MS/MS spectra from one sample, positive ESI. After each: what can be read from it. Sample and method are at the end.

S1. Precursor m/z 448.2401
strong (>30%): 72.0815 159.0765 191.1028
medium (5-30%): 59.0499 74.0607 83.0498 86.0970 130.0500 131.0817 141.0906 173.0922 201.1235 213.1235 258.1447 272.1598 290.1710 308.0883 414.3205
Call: Low-mass fragments fit 173.0922 C7H13N2O3+, 159.0765 C6H11N2O3+, 131.0817 C5H11N2O2+, 130.0500 C5H8NO3+, 86.0970 C5H12N+, 83.0498 C5H7O+. Possible markers: 86.0970 (leucine or isoleucine immonium). Observed at 32 s.

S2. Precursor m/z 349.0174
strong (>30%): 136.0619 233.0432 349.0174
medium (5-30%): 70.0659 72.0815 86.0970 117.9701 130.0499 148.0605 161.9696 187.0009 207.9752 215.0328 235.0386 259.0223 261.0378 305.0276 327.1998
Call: Mass differences fit CO2 to 305.0276. Low-mass fragments fit 148.0605 C5H10NO4+, 136.0619 C5H6N5+, 130.0499 C5H8NO3+, 86.0970 C5H12N+. Possible markers: 136.0619 (protonated adenine). Observed at 41 s.

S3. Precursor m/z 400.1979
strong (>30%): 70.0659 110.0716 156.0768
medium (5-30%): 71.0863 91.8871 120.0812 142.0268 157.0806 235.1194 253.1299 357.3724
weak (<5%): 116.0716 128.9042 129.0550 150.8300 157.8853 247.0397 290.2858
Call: Tentatively NC(Cc1ccccc1)C(=O)N1CCCC1C(=O)NC(Cc1cnc[nH]1)C(=O)O or a related isomer (C20H25N5O4, [M+H]+). Observed at 46 s.
Candidates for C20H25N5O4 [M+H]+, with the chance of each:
  NC(Cc1ccccc1)C(=O)N1CCCC1C(=O)NC(Cc1cnc[nH]1)C(=O)O 0.59
  O=C(O)C(Cc1cnc[nH]1)NC(=O)C(Cc1ccccc1)NC(=O)C1CCCN1 0.12
  not listed 0.29
Assigned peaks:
  70.0659: C4H8N+
  71.0863: C5H11+
  110.0716: C5H8N3+
  116.0716: C5H10NO2+
  120.0812: C8H10N+
  129.0550: C6H9O3+
  156.0768: C6H10N3O2+
  235.1194: C11H15N4O2+
  253.1299: C11H17N4O3+

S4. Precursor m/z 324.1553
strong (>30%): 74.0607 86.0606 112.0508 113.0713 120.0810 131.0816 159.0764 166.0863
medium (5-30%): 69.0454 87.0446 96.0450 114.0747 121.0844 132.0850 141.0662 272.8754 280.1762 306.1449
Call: Tentatively Gly-Thr-Phe, CC(O)C(NC(=O)CN)C(=O)NC(Cc1ccccc1)C(=O)O or a related isomer (C15H21N3O5, [M+H]+). Observed at 77 s.
Candidates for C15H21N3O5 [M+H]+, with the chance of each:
  Gly-Thr-Phe, CC(O)C(NC(=O)CN)C(=O)NC(Cc1ccccc1)C(=O)O 0.58
  Thr-Gly-Phe, CC(O)C(N)C(=O)NCC(=O)NC(Cc1ccccc1)C(=O)O 0.05
  not listed 0.37
Assigned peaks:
  69.0454: C3H5N2+
  74.0607: C3H8NO+
  86.0606: C4H8NO+
  87.0446: C4H7O2+
  96.0450: C5H6NO+
  112.0508: C4H6N3O+
  113.0713: C5H9N2O+
  120.0810: C8H10N+
  131.0816: C5H11N2O2+
  141.0662: C6H9N2O2+
  159.0764: C6H11N2O3+
  166.0863: C9H12NO2+
  306.1449: C15H20N3O4+

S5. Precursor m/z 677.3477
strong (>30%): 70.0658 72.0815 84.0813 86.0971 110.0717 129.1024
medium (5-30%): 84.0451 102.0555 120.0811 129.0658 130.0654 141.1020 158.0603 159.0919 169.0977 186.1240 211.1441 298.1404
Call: Low-mass fragments fit 169.0977 C8H13N2O2+, 159.0919 C10H11N2+, 130.0654 C9H8N+, 129.1024 C6H13N2O+, 129.0658 C5H9N2O2+, 120.0811 C8H10N+, 110.0717 C5H8N3+, 102.0555 C4H8NO2+, 86.0971 C5H12N+, 84.0813 C5H10N+. Possible markers: 159.0919 (tryptophan immonium), 110.0717 (histidine immonium), 86.0971 (leucine or isoleucine immonium). Observed at 162 s.

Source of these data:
Source: Homo sapiens
Acquired on: Q Exactive
Study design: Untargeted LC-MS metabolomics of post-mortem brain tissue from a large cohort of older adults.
Material: brain tissue
Dataset: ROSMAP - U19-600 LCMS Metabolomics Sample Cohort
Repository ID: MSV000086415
